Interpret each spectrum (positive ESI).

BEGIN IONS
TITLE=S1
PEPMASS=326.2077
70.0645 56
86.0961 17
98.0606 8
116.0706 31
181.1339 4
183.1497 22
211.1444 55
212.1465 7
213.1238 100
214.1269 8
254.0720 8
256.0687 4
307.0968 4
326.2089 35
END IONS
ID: [M+H]+ of C16H27N3O4; a weak lead is Ile-Pro-Pro, CCC(C)C(N)C(=O)N1CCCC1C(=O)N1CCCC1C(=O)O or something close to it. Class: Polypeptides. Confidence 0.55. Observed at 1.9 min.
Fragment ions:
70.0645 C4H8N+
86.0961 C5H12N+
98.0606 C5H8NO+
116.0706 C5H10NO2+
181.1339 C10H17N2O+
183.1497 C10H19N2O+
211.1444 C11H19N2O2+
213.1238 C10H17N2O3+
326.2089 C16H28N3O4+ precursor
Chance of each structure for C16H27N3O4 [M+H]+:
Ile-Pro-Pro, CCC(C)C(N)C(=O)N1CCCC1C(=O)N1CCCC1C(=O)O, p=0.55
Leu-Pro-Pro, CC(C)CC(N)C(=O)N1CCCC1C(=O)N1CCCC1C(=O)O, p=0.13
other, p=0.32

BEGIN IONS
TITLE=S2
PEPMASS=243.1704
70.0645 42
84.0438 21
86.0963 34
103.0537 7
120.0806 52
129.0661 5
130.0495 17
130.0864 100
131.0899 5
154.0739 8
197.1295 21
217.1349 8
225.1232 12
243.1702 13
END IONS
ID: Best ion formula, uncertain: C12H23N2O3+. Confidence 0.59. Observed at 2.3 min.
Fragment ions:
70.0645 C4H8N+
84.0438 C4H6NO+
86.0963 C5H12N+
103.0537 C8H7+
120.0806 C8H10N+
129.0661 C5H9N2O2+
130.0495 C5H8NO3+
130.0864 C6H12NO2+
197.1295 C10H17N2O2+
243.1702 C12H23N2O3+ precursor

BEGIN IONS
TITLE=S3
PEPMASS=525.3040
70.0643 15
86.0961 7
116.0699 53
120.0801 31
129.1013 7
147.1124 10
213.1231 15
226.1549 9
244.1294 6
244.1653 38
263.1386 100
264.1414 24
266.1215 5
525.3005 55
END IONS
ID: Low-mass fragments fit 147.1124 C6H15N2O2+, 116.0699 C5H10NO2+, 86.0961 C5H12N+, 70.0643 C4H8N+. Possible markers: 70.0643 (proline immonium). Observed at 1.4 min.

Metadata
Sample origin: Burkholderia thailandensis
Instrument: impact II
Preparation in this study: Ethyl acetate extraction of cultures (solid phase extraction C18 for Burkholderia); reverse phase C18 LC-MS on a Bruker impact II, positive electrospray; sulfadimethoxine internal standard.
Material: bacterial culture extract
